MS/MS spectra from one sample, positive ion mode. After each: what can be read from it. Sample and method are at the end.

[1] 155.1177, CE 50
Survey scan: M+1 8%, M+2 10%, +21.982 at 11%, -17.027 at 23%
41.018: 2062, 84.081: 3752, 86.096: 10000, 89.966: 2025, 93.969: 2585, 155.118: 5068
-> C8H15N2O+; most likely C8H14N2O as [M+H]+. No structure assigned. RT 1067 s.
Fragment ions: m/z 84.081 C5H10N+ (loss of C3H5NO); m/z 86.096 C5H12N+ (loss of C3H3NO); m/z 155.118 precursor

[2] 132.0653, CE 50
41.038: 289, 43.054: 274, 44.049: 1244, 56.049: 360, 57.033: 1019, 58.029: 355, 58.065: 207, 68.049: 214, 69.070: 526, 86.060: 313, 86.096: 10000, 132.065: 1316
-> Ion formula C5H10NO3+; adduct and structure open. Some main peaks are unassigned, so the spectrum may be mixed. The spectrum may be mixed. RT 1068 s.

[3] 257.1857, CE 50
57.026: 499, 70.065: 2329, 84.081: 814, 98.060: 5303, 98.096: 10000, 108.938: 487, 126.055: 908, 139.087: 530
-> Ion formula probably C13H25N2O3+. The spectrum may be mixed. RT 1068 s.
Fragment ions: m/z 70.065 C4H8N+ (loss of C9H17NO3); m/z 84.081 C5H10N+ (loss of C8H15NO3); m/z 98.060 C5H8NO+ (loss of C8H17NO2); m/z 98.096 C6H12N+ (loss of C7H13NO3); m/z 126.055 C6H8NO2+ (loss of C7H17NO); m/z 139.087 C7H11N2O+ (loss of C6H14O2)

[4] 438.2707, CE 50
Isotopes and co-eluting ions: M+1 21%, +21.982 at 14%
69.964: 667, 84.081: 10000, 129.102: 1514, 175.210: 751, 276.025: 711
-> Ion formula probably C21H36N5O5+. RT 1068 s.
Fragment ions: m/z 84.081 C5H10N+; m/z 129.102 C6H13N2O+
Chance of each structure for C21H35N5O5 [M+H]+: Lysyl-tyrosyl-lysine acetate, NCCCCC(N)C(=O)NC(Cc1ccc(O)cc1)C(=O)NC(CCCCN)C(=O)O 0.44; Lys-Lys-Tyr, NCCCCC(N)C(=O)NC(CCCCN)C(=O)NC(Cc1ccc(O)cc1)C(=O)O 0.05; other 0.51

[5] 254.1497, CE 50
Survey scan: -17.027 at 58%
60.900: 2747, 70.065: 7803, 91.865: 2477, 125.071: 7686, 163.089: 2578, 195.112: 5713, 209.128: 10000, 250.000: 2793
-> Ion formula probably C12H20N3O3+. RT 1068 s.
Fragment ions: m/z 70.065 C4H8N+ (loss of C8H12N2O3); m/z 125.071 C6H9N2O+ (loss of C6H11NO2); m/z 195.112 C10H15N2O2+ (loss of C2H5NO); m/z 209.128 C11H17N2O2+ (loss of CH3NO)

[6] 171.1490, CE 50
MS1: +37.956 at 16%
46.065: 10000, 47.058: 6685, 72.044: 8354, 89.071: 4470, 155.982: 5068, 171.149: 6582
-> C9H19N2O+; most likely C9H18N2O as [M+H]+. No structure assigned. RT 1068 s.
Fragment ions: m/z 46.065 C2H8N+ (loss of C7H11NO); m/z 72.044 C3H6NO+ (loss of C6H13N); m/z 89.071 C3H9N2O+ (loss of C6H10); m/z 171.149 precursor
Chance of each structure for C9H18N2O [M+H]+: 3-Cyclohexyl-1,1-dimethylurea, CN(C)C(=O)NC1CCCCC1 0.15; other 0.85

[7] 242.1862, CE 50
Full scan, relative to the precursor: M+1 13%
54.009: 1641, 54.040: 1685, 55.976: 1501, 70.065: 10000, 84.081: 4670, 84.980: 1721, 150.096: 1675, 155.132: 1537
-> Ion formula C12H24N3O2+; adduct and structure open. A better scan would help confirm this. RT 1068 s.
Fragment ions: m/z 70.065 C4H8N+ (loss of C8H16N2O2); m/z 84.081 C5H10N+ (loss of C7H14N2O2)
Chance of each structure for C12H23N3O2 [M+H]+: 3-(4-aminobutyl)-6-(2-methylpropyl)piperazine-2,5-dione, CC(C)CC1NC(=O)C(CCCCN)NC1=O 0.30; 3-(4-aminobutyl)-6-[(2S)-butan-2-yl]piperazine-2,5-dione, CCC(C)C1NC(=O)C(CCCCN)NC1=O (in silico) 0.11; other 0.59

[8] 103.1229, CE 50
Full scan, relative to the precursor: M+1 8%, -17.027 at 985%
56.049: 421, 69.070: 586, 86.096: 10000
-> [M+H]+ of C5H14N2, probably Cadaverine, NCCCCCN. RT 1069 s.
Fragment ions: m/z 56.049 C3H6N+ (loss of C2H9N); m/z 86.096 C5H12N+ (loss of NH3)
Chance of each structure for C5H14N2 [M+H]+: Cadaverine, NCCCCCN 0.86; other 0.14

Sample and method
Sample origin: Escherichia coli
Mass spectrometer: Thermo Orbitrap Exploris 240
This injection: time: 2 h; strain: clinical isolate; material: culture supernatant; dose: 4x MIC
Study: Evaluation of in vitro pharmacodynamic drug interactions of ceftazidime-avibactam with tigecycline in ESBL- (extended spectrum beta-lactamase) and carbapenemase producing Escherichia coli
